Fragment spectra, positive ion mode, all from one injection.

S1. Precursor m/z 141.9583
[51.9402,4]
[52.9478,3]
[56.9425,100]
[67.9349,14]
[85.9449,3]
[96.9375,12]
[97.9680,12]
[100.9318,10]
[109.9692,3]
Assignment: Reads as inorganic or metal-containing ion. Confidence 0.80.

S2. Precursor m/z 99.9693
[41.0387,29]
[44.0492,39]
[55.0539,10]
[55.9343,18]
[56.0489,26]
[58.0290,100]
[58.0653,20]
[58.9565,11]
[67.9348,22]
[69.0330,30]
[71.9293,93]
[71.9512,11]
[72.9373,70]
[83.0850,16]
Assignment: Unassigned.

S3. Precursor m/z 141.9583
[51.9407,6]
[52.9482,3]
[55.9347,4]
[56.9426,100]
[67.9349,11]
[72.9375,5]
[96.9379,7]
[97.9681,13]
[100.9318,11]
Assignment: Reads as inorganic or metal-containing ion. Confidence 0.80.

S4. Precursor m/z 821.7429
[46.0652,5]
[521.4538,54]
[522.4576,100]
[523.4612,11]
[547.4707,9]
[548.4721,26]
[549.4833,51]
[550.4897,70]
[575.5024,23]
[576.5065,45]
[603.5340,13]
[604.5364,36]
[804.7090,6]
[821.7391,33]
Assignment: Ion formula C51H98NO6+; adduct and structure open. The selected precursor is its M+1 isotope peak.

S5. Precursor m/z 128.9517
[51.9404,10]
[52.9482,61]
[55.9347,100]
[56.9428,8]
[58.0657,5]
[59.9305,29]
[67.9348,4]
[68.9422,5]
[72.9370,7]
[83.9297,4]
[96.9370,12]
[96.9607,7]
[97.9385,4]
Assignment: Reads as inorganic or metal-containing ion. Confidence 0.80.

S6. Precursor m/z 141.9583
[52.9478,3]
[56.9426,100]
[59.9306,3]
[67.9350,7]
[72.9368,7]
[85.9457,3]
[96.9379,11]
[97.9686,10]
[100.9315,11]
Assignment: Reads as inorganic or metal-containing ion. Confidence 0.80.

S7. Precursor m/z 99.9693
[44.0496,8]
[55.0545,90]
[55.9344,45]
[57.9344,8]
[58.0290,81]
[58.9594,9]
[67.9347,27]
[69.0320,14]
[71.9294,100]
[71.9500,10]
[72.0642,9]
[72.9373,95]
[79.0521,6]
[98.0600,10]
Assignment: No confident match or formula.

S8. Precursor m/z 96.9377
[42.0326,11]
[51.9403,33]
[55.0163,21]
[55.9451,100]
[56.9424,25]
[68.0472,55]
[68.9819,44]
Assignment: Reads as inorganic or metal-containing ion. Confidence 0.65.

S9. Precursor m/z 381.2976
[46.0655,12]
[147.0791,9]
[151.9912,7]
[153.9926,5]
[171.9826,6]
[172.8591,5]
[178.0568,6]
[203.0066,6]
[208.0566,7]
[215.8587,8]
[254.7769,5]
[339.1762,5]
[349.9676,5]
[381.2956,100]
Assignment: Fragments with one fitting formula: 46.0655 C2H8N+.

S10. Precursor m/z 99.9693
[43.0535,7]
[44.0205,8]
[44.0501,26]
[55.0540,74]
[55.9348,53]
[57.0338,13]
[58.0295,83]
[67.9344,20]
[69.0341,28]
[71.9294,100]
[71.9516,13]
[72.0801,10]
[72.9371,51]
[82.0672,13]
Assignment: No confident match or formula.

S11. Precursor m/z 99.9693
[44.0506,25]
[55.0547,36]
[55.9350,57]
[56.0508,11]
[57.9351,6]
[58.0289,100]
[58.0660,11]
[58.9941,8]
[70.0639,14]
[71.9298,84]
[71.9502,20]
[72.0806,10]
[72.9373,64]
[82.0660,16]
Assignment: Unknown.

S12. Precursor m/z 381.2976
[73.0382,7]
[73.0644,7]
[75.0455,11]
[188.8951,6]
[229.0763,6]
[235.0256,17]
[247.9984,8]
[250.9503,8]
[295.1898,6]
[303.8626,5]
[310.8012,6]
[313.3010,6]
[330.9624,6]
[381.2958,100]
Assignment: Fragments with one fitting formula: 73.0644 C4H9O+.

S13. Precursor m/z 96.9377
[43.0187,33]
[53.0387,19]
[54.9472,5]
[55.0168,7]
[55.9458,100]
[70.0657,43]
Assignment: Reads as inorganic or metal-containing ion. Confidence 0.80.

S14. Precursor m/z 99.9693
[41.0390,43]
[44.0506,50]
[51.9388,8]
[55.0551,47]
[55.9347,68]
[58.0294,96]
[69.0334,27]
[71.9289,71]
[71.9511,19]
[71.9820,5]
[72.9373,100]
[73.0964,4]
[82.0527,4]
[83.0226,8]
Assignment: Unassigned.

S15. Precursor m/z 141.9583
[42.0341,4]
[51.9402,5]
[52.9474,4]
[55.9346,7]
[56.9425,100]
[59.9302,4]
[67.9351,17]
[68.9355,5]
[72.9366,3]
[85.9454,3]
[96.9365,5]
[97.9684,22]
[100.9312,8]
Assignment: Reads as inorganic or metal-containing ion. Confidence 0.80.

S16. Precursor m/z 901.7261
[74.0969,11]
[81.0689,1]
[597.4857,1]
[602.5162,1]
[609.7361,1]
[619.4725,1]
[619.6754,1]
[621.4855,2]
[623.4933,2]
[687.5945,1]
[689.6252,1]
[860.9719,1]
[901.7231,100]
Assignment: Ion formula C57H98NaO6+; adduct and structure open. This ion alone may not settle the call.

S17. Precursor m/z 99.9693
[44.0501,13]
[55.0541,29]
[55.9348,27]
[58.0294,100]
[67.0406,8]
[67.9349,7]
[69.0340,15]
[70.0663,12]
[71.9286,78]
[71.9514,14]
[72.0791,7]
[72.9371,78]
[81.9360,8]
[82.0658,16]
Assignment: Unknown.

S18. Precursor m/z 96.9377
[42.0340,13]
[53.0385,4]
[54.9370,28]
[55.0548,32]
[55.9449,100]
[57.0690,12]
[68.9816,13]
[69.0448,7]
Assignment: Reads as inorganic or metal-containing ion. Confidence 0.80.

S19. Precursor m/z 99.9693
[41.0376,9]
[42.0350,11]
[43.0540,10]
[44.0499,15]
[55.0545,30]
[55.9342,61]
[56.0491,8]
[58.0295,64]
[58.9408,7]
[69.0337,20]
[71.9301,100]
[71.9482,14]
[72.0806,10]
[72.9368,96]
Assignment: No confident match or formula.

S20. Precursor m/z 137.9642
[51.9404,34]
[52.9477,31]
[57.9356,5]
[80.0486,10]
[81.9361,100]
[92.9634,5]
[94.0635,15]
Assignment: Reads as inorganic or metal-containing ion. Confidence 0.80.

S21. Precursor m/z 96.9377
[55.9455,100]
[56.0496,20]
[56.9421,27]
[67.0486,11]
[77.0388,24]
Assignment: Reads as inorganic or metal-containing ion. This scan alone may not settle the call. Confidence 0.78.

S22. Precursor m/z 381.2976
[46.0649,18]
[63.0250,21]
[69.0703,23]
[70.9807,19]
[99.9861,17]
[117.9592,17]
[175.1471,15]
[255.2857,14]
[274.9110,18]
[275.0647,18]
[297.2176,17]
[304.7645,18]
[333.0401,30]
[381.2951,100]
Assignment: Fragments with one fitting formula: 69.0703 C5H9+, 46.0649 C2H8N+.

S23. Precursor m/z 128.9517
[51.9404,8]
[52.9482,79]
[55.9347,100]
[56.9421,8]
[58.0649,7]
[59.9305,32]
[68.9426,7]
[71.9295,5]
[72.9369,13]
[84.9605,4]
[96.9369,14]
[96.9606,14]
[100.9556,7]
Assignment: Reads as inorganic or metal-containing ion. Confidence 0.80.

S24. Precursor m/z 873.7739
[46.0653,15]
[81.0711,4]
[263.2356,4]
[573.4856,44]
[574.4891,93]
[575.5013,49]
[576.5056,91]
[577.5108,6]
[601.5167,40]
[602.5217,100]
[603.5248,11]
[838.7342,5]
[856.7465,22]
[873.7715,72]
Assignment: Mass differences fit NH3 to 856.7465. Fragments with one fitting formula: 46.0653 C2H8N+.

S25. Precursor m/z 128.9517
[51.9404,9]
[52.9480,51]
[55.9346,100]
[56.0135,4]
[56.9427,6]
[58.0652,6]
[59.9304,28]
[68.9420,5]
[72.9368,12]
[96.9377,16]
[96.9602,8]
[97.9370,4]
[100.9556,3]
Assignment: Reads as inorganic or metal-containing ion. Confidence 0.80.

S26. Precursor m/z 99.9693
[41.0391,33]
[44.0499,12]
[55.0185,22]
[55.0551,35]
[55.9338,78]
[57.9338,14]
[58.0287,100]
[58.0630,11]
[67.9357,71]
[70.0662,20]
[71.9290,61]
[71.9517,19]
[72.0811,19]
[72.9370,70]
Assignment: No confident match or formula.

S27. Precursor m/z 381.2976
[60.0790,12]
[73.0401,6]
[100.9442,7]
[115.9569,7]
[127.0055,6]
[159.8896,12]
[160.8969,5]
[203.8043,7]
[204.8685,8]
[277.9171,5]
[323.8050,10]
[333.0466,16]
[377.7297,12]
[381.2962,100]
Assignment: Fragments with one fitting formula: 73.0401 C2H5N2O+.

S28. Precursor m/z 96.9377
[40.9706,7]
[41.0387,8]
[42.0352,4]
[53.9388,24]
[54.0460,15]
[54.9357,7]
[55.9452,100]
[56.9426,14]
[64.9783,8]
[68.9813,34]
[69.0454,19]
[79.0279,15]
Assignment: Reads as inorganic or metal-containing ion. Confidence 0.80.

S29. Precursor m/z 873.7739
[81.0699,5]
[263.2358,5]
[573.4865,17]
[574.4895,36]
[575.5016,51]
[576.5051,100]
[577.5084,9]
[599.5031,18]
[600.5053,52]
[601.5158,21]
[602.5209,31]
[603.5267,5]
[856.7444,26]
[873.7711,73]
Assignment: Mass differences fit NH3 to 856.7444. Fragments with one fitting formula: 81.0699 C6H9+.

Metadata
Source: Homo sapiens
MS platform: 6545 Q-TOF LC/MS
Study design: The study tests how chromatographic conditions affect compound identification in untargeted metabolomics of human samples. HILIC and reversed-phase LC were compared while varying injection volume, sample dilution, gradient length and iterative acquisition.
Dose: 15 uL injection
Dataset: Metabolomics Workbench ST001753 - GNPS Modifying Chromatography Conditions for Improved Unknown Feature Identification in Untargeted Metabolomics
Tags: GNPS
